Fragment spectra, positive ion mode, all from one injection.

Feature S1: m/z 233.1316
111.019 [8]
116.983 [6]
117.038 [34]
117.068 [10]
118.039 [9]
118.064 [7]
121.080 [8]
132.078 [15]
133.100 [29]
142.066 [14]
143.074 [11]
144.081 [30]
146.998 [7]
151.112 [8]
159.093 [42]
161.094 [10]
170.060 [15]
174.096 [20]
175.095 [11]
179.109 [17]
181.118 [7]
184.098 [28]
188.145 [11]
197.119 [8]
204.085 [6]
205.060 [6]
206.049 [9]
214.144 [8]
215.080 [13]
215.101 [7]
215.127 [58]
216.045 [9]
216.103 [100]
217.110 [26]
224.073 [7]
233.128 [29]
Mass differences fit NH3 to 216.103. Formula: undetermined. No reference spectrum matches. It comes off at 2.9 min.

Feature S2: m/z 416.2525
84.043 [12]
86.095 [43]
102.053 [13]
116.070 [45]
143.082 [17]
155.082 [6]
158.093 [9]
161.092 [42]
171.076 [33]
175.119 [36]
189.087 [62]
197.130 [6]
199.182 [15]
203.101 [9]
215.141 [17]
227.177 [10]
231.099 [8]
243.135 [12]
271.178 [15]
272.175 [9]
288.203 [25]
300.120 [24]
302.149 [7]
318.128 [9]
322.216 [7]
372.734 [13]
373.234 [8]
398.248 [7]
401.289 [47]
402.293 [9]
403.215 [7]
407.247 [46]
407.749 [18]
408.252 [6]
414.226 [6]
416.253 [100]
Small ions: 171.076 C7H11N2O3+, 116.070 C5H10NO2+. Formula: undetermined. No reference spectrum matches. It comes off at 2.8 min.

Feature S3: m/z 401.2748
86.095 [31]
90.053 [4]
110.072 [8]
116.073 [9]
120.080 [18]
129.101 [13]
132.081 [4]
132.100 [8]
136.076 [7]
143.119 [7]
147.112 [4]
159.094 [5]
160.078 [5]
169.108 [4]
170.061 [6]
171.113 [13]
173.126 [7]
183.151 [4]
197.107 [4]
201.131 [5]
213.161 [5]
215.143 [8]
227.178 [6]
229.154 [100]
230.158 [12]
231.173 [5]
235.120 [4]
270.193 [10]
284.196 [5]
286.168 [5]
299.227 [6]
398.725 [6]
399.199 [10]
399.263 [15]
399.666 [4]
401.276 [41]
Small ions: 136.076 C8H10NO+, 120.080 C8H10N+. Formula: undetermined. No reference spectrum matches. It comes off at 2.9 min.

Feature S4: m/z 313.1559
83.085 [2]
84.079 [6]
86.094 [7]
97.101 [2]
102.057 [3]
116.068 [2]
120.003 [2]
120.080 [100] "C8H10N+"
121.085 [5]
129.103 [4]
132.099 [3]
143.084 [3]
147.112 [2]
149.040 [2]
151.985 [14]
166.086 [11] "C9H12NO2+"
215.144 [2]
265.253 [4]
276.077 [3]
294.086 [2]
311.164 [5]
311.290 [3]
313.155 [27] "precursor"
[M+H]+ of C18H20N2O3; a weak lead is Phe-Phe, NC(Cc1ccccc1)C(=O)NC(Cc1ccccc1)C(=O)O or something close to it. This scan alone may not settle the call. It comes off at 2.9 min.
Ranked candidates for C18H20N2O3 [M+H]+: 52% Phe-Phe, NC(Cc1ccccc1)C(=O)NC(Cc1ccccc1)C(=O)O; 48% other

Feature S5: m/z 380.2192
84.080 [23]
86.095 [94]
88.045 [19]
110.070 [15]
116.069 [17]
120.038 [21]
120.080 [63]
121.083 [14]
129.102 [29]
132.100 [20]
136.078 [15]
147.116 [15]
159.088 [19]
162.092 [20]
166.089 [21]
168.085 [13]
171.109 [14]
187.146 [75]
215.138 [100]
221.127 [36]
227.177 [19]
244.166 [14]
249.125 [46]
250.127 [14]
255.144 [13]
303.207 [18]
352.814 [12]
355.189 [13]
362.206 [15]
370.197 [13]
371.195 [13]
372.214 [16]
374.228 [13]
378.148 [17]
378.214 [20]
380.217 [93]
Ion C19H30N3O5+, likely [M+H]+ of C19H29N3O5; structure open. It comes off at 2.8 min.

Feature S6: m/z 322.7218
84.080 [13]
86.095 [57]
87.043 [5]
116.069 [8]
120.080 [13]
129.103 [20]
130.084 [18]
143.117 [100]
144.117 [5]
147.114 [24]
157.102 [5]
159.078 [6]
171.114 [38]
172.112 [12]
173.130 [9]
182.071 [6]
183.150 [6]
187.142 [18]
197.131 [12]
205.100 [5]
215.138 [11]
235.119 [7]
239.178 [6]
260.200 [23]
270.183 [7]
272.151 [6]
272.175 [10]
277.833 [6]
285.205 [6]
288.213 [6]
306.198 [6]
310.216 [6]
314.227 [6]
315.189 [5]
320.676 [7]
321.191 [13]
Small ions: 120.080 C8H10N+. Formula: undetermined. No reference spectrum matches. It comes off at 2.9 min.

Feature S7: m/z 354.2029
84.041 [9]
84.078 [16]
85.027 [8]
86.095 [46] "C5H12N+"
98.058 [15]
99.061 [9]
110.071 [16] "C5H8N3+"
116.070 [100] "C5H10NO2+"
117.079 [12]
126.054 [37] "C6H8NO2+"
129.102 [18] "C6H13N2O+"
130.062 [11]
136.076 [12] "C8H10NO+"
157.134 [8] "C8H17N2O+"
178.087 [8] "C10H12NO2+"
181.102 [16] "C14H13+"
182.113 [8] "C5H16N3O4+"
187.111 [9] "C13H15O+"
198.820 [8]
201.123 [9] "C9H17N2O3+"
211.147 [93] "C16H19+"
212.149 [28]
215.140 [17]
226.120 [8]
227.107 [9] "C15H15O2+"
228.105 [8]
239.141 [82] "C15H17N3+•"
241.161 [11]
247.148 [9]
260.142 [9]
264.171 [18]
337.210 [9]
338.192 [9]
352.182 [16]
352.219 [17]
354.208 [27]
Ion C17H28N3O5+, likely [M+H]+ of C17H27N3O5; structure open. This scan alone may not settle the call. It comes off at 2.9 min.

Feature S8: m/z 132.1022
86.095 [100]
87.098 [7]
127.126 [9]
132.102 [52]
The ion is C6H14NO2+. It comes off at 2.9 min.

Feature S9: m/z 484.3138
86.095 [20] "C5H12N+"
102.054 [3] "C4H8NO2+"
116.072 [3]
120.081 [10] "C8H10N+"
129.102 [5] "C6H13N2O+"
130.067 [4]
136.075 [12] "C8H10NO+"
141.101 [9] "C7H13N2O+"
157.131 [7]
169.098 [29]
183.150 [8]
185.130 [5]
187.110 [4] "C11H13N3+•"
197.128 [5] "C10H17N2O2+"
203.147 [3]
211.123 [3] "C14H15N2+"
211.145 [20]
213.124 [4]
215.143 [7] "C15H19O+"
229.154 [3] "C11H21N2O3+"
258.146 [3]
282.181 [24] "C14H24N3O3+"
283.192 [4]
367.269 [8] "C19H35N4O3+"
371.232 [16] "C22H31N2O3+"
372.230 [4]
395.265 [13] "C20H35N4O4+"
396.270 [3]
417.200 [3]
418.206 [3]
455.764 [4]
481.274 [5]
481.786 [3]
482.243 [4]
482.298 [8]
484.314 [100] "precursor"
Ion C23H42N5O6+, likely [M+H]+ of C23H41N5O6; structure open. It comes off at 2.8 min.

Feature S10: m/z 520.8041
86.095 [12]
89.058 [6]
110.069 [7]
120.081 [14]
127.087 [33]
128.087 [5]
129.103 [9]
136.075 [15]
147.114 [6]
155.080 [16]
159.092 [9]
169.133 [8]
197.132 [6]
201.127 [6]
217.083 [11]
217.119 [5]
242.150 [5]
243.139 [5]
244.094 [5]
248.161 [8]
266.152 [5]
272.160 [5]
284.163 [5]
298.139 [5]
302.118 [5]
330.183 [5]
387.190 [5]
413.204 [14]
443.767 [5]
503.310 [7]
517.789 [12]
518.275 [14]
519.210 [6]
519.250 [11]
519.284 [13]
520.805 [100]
Small ions: 169.133 C9H17N2O+, 129.103 C6H13N2O+, 120.081 C8H10N+. Formula: undetermined. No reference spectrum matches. It comes off at 2.9 min.

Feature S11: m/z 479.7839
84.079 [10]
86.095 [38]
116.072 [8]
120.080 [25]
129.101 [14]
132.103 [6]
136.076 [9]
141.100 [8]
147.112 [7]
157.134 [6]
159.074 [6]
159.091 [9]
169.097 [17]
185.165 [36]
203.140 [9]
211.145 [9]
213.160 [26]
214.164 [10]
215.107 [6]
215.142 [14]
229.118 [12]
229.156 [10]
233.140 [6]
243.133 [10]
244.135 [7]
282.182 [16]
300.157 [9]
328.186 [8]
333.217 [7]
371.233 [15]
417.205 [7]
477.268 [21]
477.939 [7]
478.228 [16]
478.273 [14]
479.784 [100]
Small ions: 159.091 C10H11N2+, 147.112 C6H15N2O2+, 120.080 C8H10N+. Formula: undetermined. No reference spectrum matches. It comes off at 2.8 min.

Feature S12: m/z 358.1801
84.081 [6] "C5H10N+"
86.096 [31] "C5H12N+"
116.070 [100] "C5H10NO2+"
118.087 [6] "C5H12NO2+"
120.083 [20]
130.032 [6] "C5H8NOS+"
132.079 [6]
133.105 [5] "C7H17S+"
136.075 [6] "C8H10NO+"
157.134 [5] "C8H17N2O+"
160.138 [8]
163.112 [6] "C11H15O+"
172.077 [9]
173.094 [8]
175.115 [7] "C9H19OS+"
181.098 [7]
184.086 [5] "C11H10N3+"
197.130 [8]
200.152 [7]
201.090 [5] "C13H13O2+"
215.122 [59] "C10H19N2OS+"
216.116 [8] "C9H18N3OS+"
217.123 [7] "C14H17O2+"
223.156 [6]
243.115 [25] "C11H19N2O2S+"
244.153 [6] "C12H22NO4+"
251.149 [9]
262.156 [6]
281.047 [6]
324.140 [5]
348.208 [14]
351.159 [6]
353.730 [6]
353.847 [8]
354.184 [8]
358.179 [17] "precursor"
Tentative composition C16H28N3O4S+. Class: Carboxylic acids and derivatives. It comes off at 2.9 min.

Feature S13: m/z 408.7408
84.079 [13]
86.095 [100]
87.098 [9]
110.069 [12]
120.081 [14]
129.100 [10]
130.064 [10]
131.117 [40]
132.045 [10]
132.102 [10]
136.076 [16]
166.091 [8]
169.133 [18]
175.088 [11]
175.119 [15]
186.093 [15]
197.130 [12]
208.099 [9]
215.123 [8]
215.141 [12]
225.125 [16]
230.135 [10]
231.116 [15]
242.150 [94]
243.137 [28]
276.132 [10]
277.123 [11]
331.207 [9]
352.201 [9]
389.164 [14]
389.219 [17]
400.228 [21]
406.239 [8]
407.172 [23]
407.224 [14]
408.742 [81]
Small ions: 169.133 C9H17N2O+, 136.076 C8H10NO+, 132.102 C6H14NO2+, 130.064 C9H8N+, 120.081 C8H10N+. Formula: undetermined. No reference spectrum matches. It comes off at 2.9 min.

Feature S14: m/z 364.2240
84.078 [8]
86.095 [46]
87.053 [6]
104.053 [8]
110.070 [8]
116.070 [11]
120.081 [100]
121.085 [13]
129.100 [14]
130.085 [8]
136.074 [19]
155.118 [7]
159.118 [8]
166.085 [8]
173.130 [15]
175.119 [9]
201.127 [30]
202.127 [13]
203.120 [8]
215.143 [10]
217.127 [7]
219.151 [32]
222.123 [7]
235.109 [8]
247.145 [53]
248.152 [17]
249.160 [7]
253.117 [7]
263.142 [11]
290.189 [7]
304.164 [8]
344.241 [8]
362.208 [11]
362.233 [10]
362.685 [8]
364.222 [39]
Ion C19H30N3O4+, likely [M+H]+ of C19H29N3O4; structure open. It comes off at 2.9 min.

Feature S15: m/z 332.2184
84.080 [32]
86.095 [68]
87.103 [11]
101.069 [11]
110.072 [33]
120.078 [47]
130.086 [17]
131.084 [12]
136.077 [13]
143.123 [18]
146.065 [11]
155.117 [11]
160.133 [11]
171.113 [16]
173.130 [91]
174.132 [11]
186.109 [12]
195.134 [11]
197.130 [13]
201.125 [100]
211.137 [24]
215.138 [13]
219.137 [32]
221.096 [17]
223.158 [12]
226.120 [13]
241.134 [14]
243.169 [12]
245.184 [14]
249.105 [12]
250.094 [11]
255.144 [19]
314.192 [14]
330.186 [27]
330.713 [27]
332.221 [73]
Small ions: 160.133 C8H18NO2+, 84.080 C5H10N+. Formula: undetermined. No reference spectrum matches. It comes off at 2.8 min.

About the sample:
Organism: Mus musculus
MS platform: maXis
Preparation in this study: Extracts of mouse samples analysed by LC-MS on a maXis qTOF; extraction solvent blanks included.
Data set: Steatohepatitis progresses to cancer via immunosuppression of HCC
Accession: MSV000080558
